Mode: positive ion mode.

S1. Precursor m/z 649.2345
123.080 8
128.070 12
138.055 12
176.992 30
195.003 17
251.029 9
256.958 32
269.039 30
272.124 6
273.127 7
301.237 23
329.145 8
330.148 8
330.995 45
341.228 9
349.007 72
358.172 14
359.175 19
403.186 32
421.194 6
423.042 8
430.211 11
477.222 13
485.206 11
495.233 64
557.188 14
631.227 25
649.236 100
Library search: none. No confident formula. Retention time: 6.0 min.

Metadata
Organism or sample type: Streptomyces sp.
Instrument: Q Exactive
Sample metadata: method: C18 reversed phase, positive mode DDA, Q Exactive; material: culture extract; time: 14 days; medium: ISP-2 agar; extract: methanol
Project: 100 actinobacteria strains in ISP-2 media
